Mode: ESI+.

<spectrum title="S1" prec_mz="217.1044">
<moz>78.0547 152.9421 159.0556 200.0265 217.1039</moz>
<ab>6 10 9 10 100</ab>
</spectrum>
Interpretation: Likely inorganic or metal-containing ion. This scan alone may not settle the call. Confidence 0.78. Retention time: 819 s.

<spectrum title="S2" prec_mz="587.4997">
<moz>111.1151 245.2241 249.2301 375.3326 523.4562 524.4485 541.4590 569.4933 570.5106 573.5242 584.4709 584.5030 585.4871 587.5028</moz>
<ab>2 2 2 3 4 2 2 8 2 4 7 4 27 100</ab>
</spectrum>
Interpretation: Tentative composition C36H68NaO4+. This ion alone may not settle the call. Retention time: 811 s.

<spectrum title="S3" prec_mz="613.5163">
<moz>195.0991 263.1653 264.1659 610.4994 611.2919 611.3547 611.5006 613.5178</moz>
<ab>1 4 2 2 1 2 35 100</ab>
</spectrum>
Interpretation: Tentative composition C40H69O4+. This scan alone may not settle the call. Retention time: 860 s.

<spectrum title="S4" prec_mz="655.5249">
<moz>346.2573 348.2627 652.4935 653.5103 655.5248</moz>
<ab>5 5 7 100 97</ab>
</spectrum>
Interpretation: Likely inorganic or metal-containing ion. This scan alone may not settle the call. Confidence 0.78. Retention time: 822 s.

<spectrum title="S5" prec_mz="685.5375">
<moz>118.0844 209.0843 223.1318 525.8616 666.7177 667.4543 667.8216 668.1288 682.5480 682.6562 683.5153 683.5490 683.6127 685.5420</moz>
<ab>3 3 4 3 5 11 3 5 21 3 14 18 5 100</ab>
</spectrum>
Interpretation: Likely inorganic or metal-containing ion. Confidence 0.65. Retention time: 844 s.

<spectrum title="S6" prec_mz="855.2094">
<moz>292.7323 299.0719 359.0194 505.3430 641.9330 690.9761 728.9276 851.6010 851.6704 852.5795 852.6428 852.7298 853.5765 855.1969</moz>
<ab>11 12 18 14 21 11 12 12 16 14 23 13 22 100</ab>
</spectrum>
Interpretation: Tentative composition C42H40NaO18+. Much of the strong signal is not assigned to this ion. Retention time: 809 s.

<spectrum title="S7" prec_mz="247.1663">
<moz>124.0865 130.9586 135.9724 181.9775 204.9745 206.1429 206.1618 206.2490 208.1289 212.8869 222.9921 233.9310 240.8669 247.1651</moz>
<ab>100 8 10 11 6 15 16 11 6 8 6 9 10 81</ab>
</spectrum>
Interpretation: Tentative composition C12H19N6+. Confidence 0.83. Retention time: 881 s.
Assigned peaks: m/z 247.1651 C12H19N6+ precursor; m/z 124.0865 C6H10N3+

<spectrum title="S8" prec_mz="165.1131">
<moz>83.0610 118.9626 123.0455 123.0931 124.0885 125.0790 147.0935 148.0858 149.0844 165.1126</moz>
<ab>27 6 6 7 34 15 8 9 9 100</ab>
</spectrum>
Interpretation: Composition C8H13N4+; not identified further. This scan alone may not settle the call. Retention time: 876 s.

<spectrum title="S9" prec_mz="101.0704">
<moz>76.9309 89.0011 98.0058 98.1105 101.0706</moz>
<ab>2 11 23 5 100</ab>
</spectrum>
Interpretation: Tentative composition C4H9N2O+. This scan alone may not settle the call. Retention time: 880 s.

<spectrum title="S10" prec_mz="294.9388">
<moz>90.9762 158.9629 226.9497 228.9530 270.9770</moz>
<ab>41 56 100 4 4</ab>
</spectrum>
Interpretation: Likely inorganic or metal-containing ion. Confidence 0.80. Retention time: 876 s.

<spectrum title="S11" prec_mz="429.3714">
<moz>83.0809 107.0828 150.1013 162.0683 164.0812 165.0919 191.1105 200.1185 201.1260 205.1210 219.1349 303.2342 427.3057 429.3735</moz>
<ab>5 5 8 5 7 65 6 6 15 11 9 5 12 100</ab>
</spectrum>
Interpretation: Tentative composition C29H49O2+. Retention time: 812 s.

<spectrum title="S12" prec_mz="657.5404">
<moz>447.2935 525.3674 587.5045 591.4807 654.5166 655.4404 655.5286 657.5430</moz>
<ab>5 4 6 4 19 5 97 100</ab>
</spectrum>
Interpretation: Likely inorganic or metal-containing ion. Confidence 0.80. Retention time: 864 s.

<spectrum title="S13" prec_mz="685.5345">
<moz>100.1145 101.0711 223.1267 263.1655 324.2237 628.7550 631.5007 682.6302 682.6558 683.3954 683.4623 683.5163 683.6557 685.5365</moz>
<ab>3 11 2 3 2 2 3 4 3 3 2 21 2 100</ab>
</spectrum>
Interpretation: Losses from the precursor: 3 H2O to 631.5007. By mass alone: 101.0711 C4H9N2O+. Retention time: 823 s.

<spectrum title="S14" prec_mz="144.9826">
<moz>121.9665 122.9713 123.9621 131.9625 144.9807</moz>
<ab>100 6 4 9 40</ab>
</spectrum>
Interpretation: Likely inorganic or metal-containing ion. Confidence 0.80. Retention time: 837 s.

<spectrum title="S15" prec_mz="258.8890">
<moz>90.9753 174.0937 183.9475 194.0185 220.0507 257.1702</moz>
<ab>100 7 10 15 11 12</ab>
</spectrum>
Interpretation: Reads as salt cluster ion (CH5O4Cl2Na3K+). This scan alone may not settle the call. Confidence 0.94. Retention time: 845 s.

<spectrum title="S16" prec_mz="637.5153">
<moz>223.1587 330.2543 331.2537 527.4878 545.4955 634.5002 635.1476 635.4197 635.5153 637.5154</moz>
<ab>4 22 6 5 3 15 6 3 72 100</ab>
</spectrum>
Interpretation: Tentative composition C40H70NaO4+. This ion alone may not settle the call. Retention time: 809 s.

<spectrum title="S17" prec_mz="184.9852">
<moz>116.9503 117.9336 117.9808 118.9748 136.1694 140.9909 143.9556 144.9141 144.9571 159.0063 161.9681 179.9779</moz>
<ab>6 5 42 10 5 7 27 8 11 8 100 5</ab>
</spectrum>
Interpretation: Likely inorganic or metal-containing ion. Confidence 0.80. Retention time: 806 s.

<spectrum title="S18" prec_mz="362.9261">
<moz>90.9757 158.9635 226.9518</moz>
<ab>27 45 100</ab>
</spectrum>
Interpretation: Likely inorganic or metal-containing ion. Confidence 0.80. Retention time: 877 s.

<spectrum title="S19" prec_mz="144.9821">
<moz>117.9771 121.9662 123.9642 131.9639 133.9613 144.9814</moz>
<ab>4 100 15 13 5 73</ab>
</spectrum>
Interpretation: Likely inorganic or metal-containing ion. Confidence 0.80. Retention time: 873 s.

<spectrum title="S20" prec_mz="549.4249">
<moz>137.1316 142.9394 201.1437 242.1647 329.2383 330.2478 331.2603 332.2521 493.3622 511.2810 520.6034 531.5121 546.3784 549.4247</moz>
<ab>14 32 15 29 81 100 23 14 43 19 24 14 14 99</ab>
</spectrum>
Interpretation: Losses from the precursor: C4H8 to 493.3622. By mass alone: 137.1316 C10H17+. Retention time: 832 s.

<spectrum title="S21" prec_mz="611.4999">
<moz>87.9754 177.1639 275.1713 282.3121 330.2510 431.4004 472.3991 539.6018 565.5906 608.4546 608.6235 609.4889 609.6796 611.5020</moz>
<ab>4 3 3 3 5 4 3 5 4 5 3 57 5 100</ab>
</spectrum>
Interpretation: Tentative composition C38H68NaO4+. This ion alone may not settle the call. Retention time: 843 s.

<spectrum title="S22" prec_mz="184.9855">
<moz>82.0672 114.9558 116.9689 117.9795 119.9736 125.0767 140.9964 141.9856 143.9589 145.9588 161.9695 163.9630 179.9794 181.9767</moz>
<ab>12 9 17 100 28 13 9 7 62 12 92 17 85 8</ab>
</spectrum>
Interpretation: Likely inorganic or metal-containing ion. Confidence 0.80. Retention time: 855 s.

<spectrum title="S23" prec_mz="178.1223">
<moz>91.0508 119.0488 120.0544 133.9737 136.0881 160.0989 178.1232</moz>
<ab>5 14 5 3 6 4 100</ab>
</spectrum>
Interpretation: Composition C11H16NO+; not identified further. This scan alone may not settle the call. Confidence 0.90. Retention time: 879 s.
Assigned peaks: m/z 178.1232 C11H16NO+ precursor; m/z 136.0881 C9H12O+•; m/z 119.0488 C8H7O+ (loss of C3H9N)

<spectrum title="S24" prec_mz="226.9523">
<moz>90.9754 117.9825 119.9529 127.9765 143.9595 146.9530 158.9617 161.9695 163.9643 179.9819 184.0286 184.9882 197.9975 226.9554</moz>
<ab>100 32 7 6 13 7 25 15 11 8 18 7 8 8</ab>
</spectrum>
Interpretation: Likely inorganic or metal-containing ion. Confidence 0.80. Retention time: 842 s.

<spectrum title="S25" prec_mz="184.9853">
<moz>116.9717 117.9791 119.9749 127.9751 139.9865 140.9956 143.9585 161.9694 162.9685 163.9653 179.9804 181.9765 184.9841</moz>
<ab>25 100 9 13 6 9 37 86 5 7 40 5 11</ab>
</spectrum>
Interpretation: Likely inorganic or metal-containing ion. Confidence 0.80. Retention time: 882 s.

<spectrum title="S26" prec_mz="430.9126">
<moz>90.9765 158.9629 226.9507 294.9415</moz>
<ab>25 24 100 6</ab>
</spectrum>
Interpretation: Likely inorganic or metal-containing ion. Confidence 0.80. Retention time: 879 s.

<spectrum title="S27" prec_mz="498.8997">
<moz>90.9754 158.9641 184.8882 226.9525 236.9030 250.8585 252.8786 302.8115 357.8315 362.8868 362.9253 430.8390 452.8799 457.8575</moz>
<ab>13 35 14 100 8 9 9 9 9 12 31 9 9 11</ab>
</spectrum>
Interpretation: Likely inorganic or metal-containing ion. Confidence 0.65. Retention time: 880 s.

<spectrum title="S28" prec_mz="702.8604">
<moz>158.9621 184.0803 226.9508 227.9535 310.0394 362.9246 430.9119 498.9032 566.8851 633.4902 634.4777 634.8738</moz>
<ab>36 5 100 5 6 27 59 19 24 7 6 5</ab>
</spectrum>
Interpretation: Reads as salt cluster ion (C10H6O16F6Na9+). Confidence 0.91. Retention time: 879 s.

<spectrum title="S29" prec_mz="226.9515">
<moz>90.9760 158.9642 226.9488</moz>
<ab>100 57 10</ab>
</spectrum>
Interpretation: Likely inorganic or metal-containing ion. Confidence 0.80. Retention time: 877 s.

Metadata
Sample origin: Mus musculus
Mass spectrometer: maXis
Preparation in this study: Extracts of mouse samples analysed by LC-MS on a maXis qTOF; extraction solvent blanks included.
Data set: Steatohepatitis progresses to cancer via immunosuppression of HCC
